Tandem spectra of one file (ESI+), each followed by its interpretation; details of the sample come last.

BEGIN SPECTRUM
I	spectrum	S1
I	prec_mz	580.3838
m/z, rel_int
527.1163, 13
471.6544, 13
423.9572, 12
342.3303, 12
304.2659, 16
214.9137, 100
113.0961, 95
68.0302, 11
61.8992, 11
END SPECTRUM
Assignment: Tentative composition C32H54NO8+. Some main peaks are unassigned, so the spectrum may be mixed.

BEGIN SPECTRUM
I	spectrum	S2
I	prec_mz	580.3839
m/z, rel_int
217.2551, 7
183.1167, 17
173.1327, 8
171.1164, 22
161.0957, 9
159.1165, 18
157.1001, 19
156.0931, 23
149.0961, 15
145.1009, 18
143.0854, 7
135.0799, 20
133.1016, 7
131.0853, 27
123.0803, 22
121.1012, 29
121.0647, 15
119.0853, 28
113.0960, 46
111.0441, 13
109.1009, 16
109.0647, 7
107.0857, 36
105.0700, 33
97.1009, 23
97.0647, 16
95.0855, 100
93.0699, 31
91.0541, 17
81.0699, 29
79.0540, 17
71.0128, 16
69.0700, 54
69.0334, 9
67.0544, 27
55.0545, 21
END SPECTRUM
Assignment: [M+NH4]+ of C32H50O8, probably Hemslecin A, CC(=O)OC(C)(C)CCC(=O)C(C)(O)C1C(O)CC2(C)C3CC=C4C(CC(O)C(O)C4(C)C)C3(C)C(=O)CC12C.
Structure candidates for C32H50O8 [M+NH4]+, most likely first: Hemslecin A, CC(=O)OC(C)(C)CCC(=O)C(C)(O)C1C(O)CC2(C)C3CC=C4C(CC(O)C(O)C4(C)C)C3(C)C(=O)CC12C, p=0.76; CC(=O)OC1CC2(C)C3CC=C4C(CC(O)C(O)C4(C)C)C3(C)C(=O)CC2(C)C1C(C)(O)C(=O)CCC(C)(C)O (in silico), p=0.03; COC(=O)C(C)(C)CCC(=O)C(C)(O)C1C(O)CC2(C)C3CC=C4C(CC(O)C(O)C4(C)C)C3(C)C(=O)CC12C, p=0.03; not listed, p=0.18
Peak assignments: 55.0545 C4H7+; 67.0544 C5H7+; 69.0334 C4H5O+; 69.0700 C5H9+; 71.0128 C3H3O2+; 79.0540 C6H7+; 81.0699 C6H9+; 91.0541 C7H7+; 93.0699 C7H9+; 95.0855 C7H11+; 97.0647 C6H9O+; 97.1009 C7H13+; 105.0700 C8H9+; 107.0857 C8H11+; 109.0647 C7H9O+; 109.1009 C8H13+; 111.0441 C6H7O2+; 113.0960 C7H13O+; 119.0853 C9H11+; 121.0647 C8H9O+; 121.1012 C9H13+; 123.0803 C8H11O+; 131.0853 C10H11+; 133.1016 C10H13+; 135.0799 C9H11O+; 143.0854 C11H11+; 145.1009 C11H13+; 149.0961 C10H13O+; 156.0931 C12H12+•; 159.1165 C12H15+; 161.0957 C11H13O+; 171.1164 C13H15+; 173.1327 C13H17+; 183.1167 C14H15+

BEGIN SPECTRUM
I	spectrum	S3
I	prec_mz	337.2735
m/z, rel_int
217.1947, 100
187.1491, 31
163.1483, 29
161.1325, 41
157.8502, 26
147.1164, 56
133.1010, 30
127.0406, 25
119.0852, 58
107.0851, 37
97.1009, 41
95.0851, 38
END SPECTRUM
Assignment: [M+H]+ of C21H36O3, probably Pregnanetriol, CC(O)C1(O)CCC2C3CCC4CC(O)CCC4(C)C3CCC21C. Class: Steroids and steroid derivatives.
Structure candidates for C21H36O3 [M+H]+, most likely first: Pregnanetriol, CC(O)C1(O)CCC2C3CCC4CC(O)CCC4(C)C3CCC21C, p=0.82; not listed, p=0.18
Peak assignments: 95.0851 C7H11+; 97.1009 C7H13+; 107.0851 C8H11+; 119.0852 C9H11+; 133.1010 C10H13+; 147.1164 C11H15+; 161.1325 C12H17+; 163.1483 C12H19+; 217.1947 C16H25+

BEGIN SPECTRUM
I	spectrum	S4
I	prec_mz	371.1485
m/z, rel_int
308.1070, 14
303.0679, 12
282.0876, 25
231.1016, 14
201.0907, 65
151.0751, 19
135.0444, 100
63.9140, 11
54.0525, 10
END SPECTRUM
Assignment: Tentative composition C21H23O6+.
Peak assignments: 135.0444 C8H7O2+; 151.0751 C9H11O2+; 201.0907 C13H13O2+; 231.1016 C14H15O3+

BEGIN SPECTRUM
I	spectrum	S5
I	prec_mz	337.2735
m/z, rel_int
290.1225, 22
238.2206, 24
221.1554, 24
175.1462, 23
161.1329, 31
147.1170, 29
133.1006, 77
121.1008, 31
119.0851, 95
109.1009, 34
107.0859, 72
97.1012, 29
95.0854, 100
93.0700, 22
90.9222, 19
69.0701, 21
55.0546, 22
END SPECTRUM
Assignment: Likely formula C21H36O3 ([M+H]+, ion C21H37O3+).
Peak assignments: 55.0546 C4H7+; 69.0701 C5H9+; 93.0700 C7H9+; 95.0854 C7H11+; 97.1012 C7H13+; 107.0859 C8H11+; 109.1009 C8H13+; 119.0851 C9H11+; 121.1008 C9H13+; 133.1006 C10H13+; 147.1170 C11H15+; 161.1329 C12H17+

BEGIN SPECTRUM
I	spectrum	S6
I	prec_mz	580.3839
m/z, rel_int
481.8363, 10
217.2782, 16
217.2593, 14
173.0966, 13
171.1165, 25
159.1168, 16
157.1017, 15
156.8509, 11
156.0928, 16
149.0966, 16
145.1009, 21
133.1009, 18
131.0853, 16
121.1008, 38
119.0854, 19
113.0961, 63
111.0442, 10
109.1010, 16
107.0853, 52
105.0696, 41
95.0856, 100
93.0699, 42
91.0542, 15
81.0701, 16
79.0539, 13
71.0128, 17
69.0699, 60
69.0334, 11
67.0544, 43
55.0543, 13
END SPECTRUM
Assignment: [M+NH4]+ of C32H50O8, probably Hemslecin A, CC(=O)OC(C)(C)CCC(=O)C(C)(O)C1C(O)CC2(C)C3CC=C4C(CC(O)C(O)C4(C)C)C3(C)C(=O)CC12C. Class: Steroids and steroid derivatives.
Structure candidates for C32H50O8 [M+NH4]+, most likely first: Hemslecin A, CC(=O)OC(C)(C)CCC(=O)C(C)(O)C1C(O)CC2(C)C3CC=C4C(CC(O)C(O)C4(C)C)C3(C)C(=O)CC12C, p=0.75; CC(=O)OC1CC2(C)C3CC=C4C(CC(O)C(O)C4(C)C)C3(C)C(=O)CC2(C)C1C(C)(O)C(=O)CCC(C)(C)O (in silico), p=0.03; COC(=O)C(C)(C)CCC(=O)C(C)(O)C1C(O)CC2(C)C3CC=C4C(CC(O)C(O)C4(C)C)C3(C)C(=O)CC12C, p=0.03; not listed, p=0.19
Peak assignments: 55.0543 C4H7+; 67.0544 C5H7+; 69.0334 C4H5O+; 69.0699 C5H9+; 71.0128 C3H3O2+; 79.0539 C6H7+; 81.0701 C6H9+; 91.0542 C7H7+; 93.0699 C7H9+; 95.0856 C7H11+; 105.0696 C8H9+; 107.0853 C8H11+; 109.1010 C8H13+; 111.0442 C6H7O2+; 113.0961 C7H13O+; 119.0854 C9H11+; 121.1008 C9H13+; 131.0853 C10H11+; 133.1009 C10H13+; 145.1009 C11H13+; 149.0966 C10H13O+; 156.0928 C12H12+•; 157.1017 C12H13+; 159.1168 C12H15+; 171.1165 C13H15+; 173.0966 C12H13O+

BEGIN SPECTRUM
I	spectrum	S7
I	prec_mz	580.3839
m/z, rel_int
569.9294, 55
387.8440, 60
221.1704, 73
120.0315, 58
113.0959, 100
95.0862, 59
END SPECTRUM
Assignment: [M+NH4]+ of C32H50O8, probably Hemslecin A, CC(=O)OC(C)(C)CCC(=O)C(C)(O)C1C(O)CC2(C)C3CC=C4C(CC(O)C(O)C4(C)C)C3(C)C(=O)CC12C. Some main peaks are unassigned, so the spectrum may be mixed.

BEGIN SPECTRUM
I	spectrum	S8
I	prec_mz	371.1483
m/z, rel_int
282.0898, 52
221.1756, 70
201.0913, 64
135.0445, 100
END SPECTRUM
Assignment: Tentative composition C21H23O6+. A better scan would help confirm this.
Peak assignments: 135.0445 C8H7O2+; 201.0913 C13H13O2+

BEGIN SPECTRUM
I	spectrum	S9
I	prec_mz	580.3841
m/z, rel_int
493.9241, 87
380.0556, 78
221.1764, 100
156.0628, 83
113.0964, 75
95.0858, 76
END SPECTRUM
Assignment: Tentative composition C32H54NO8+.
Peak assignments: 95.0858 C7H11+; 113.0964 C7H13O+; 221.1764 C14H23NO+•

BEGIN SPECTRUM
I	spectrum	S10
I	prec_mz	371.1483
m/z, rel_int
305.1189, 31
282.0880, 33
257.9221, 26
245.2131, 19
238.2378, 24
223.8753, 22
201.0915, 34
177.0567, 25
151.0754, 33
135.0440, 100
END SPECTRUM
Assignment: Tentative composition C21H23O6+.
Peak assignments: 135.0440 C8H7O2+; 151.0754 C9H11O2+; 201.0915 C13H13O2+; 282.0880 C17H14O4+•

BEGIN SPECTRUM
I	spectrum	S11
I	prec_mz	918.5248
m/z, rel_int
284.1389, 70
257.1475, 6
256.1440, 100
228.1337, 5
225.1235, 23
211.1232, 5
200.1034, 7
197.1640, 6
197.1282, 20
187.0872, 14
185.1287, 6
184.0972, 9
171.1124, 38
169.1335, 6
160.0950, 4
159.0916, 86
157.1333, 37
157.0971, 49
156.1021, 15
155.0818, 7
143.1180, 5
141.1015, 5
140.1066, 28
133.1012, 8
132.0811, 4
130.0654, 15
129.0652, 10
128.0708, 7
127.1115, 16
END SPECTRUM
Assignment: Composition C42H80NO20+; not identified further. A better scan would help confirm this. Some main peaks are unassigned, so the spectrum may be mixed.

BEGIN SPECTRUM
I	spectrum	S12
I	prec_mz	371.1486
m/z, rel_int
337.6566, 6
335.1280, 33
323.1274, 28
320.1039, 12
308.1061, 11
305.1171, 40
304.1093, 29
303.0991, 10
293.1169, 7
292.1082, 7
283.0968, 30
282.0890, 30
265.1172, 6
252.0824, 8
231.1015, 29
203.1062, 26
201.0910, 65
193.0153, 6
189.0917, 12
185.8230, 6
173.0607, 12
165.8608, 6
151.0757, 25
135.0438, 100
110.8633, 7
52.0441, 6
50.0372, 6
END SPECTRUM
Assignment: Tentatively Planinin, COc1ccc(C2OCC3C(c4ccc5c(c4)OCO5)OCC23)cc1OC (C21H22O6, [M+H]+).
Structure candidates for C21H22O6 [M+H]+, most likely first: Planinin, COc1ccc(C2OCC3C(c4ccc5c(c4)OCO5)OCC23)cc1OC, p=0.56; not listed, p=0.44
Peak assignments: 135.0438 C8H7O2+; 151.0757 C9H11O2+; 189.0917 C12H13O2+; 201.0910 C13H13O2+; 203.1062 C13H15O2+; 231.1015 C14H15O3+; 282.0890 C17H14O4+•; 283.0968 C17H15O4+; 293.1169 C19H17O3+; 304.1093 C20H16O3+•; 305.1171 C20H17O3+; 320.1039 C20H16O4+•; 323.1274 C20H19O4+; 335.1280 C21H19O4+

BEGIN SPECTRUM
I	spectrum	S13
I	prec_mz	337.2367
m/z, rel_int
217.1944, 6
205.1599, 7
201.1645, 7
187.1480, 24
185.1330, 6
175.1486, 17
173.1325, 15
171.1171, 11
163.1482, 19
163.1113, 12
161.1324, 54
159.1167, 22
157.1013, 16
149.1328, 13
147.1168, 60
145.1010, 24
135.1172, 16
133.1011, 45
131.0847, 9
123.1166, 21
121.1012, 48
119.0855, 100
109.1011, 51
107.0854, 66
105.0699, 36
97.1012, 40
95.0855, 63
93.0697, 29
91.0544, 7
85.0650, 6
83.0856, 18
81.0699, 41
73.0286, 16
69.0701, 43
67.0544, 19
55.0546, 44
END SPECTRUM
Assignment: Composition C20H33O4+; not identified further. A better scan would help confirm this.
Peak assignments: 55.0546 C4H7+; 67.0544 C5H7+; 69.0701 C5H9+; 73.0286 C3H5O2+; 81.0699 C6H9+; 83.0856 C6H11+; 85.0650 C5H9O+; 91.0544 C7H7+; 93.0697 C7H9+; 95.0855 C7H11+; 97.1012 C7H13+; 105.0699 C8H9+; 107.0854 C8H11+; 109.1011 C8H13+; 119.0855 C9H11+; 121.1012 C9H13+; 123.1166 C9H15+; 131.0847 C10H11+; 133.1011 C10H13+; 135.1172 C10H15+; 145.1010 C11H13+; 147.1168 C11H15+; 149.1328 C11H17+; 157.1013 C12H13+; 159.1167 C12H15+; 161.1324 C12H17+; 163.1113 C11H15O+; 163.1482 C12H19+; 171.1171 C13H15+; 173.1325 C13H17+; 175.1486 C13H19+; 185.1330 C14H17+; 187.1480 C14H19+; 201.1645 C15H21+; 217.1944 C16H25+

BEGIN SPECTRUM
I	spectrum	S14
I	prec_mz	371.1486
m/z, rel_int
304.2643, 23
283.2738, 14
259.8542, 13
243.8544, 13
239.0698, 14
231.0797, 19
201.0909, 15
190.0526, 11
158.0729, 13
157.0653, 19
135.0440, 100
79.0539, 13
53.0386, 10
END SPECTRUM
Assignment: Tentatively Planinin, COc1ccc(C2OCC3C(c4ccc5c(c4)OCO5)OCC23)cc1OC (C21H22O6, [M+H]+). A better scan would help confirm this.
Structure candidates for C21H22O6 [M+H]+, most likely first: Planinin, COc1ccc(C2OCC3C(c4ccc5c(c4)OCO5)OCC23)cc1OC, p=0.50; not listed, p=0.50
Peak assignments: 53.0386 C4H5+; 79.0539 C6H7+; 135.0440 C8H7O2+; 157.0653 C11H9O+; 158.0729 C11H10O+•; 201.0909 C13H13O2+; 239.0698 C15H11O3+

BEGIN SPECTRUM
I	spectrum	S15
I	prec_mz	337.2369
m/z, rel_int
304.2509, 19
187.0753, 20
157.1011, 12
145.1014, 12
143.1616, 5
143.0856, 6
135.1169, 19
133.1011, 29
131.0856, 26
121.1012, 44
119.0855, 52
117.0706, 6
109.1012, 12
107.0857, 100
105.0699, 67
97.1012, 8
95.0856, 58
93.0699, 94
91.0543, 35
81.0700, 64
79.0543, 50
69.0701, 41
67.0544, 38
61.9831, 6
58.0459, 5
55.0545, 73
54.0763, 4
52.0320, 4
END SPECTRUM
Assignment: Likely formula C20H32O4 ([M+H]+, ion C20H33O4+).
Peak assignments: 55.0545 C4H7+; 67.0544 C5H7+; 69.0701 C5H9+; 79.0543 C6H7+; 81.0700 C6H9+; 91.0543 C7H7+; 93.0699 C7H9+; 95.0856 C7H11+; 97.1012 C7H13+; 105.0699 C8H9+; 107.0857 C8H11+; 109.1012 C8H13+; 117.0706 C9H9+; 119.0855 C9H11+; 121.1012 C9H13+; 131.0856 C10H11+; 133.1011 C10H13+; 135.1169 C10H15+; 143.0856 C11H11+; 145.1014 C11H13+; 157.1011 C12H13+

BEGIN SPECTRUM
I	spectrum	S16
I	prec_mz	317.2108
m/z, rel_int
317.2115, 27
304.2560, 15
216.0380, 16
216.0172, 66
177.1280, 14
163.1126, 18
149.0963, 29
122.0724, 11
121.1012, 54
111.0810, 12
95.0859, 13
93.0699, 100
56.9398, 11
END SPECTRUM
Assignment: Tentative composition C20H29O3+.
Peak assignments: 93.0699 C7H9+; 95.0859 C7H11+; 111.0810 C7H11O+; 121.1012 C9H13+; 122.0724 C8H10O+•; 149.0963 C10H13O+; 163.1126 C11H15O+; 177.1280 C12H17O+; 317.2115 C20H29O3+ (precursor)
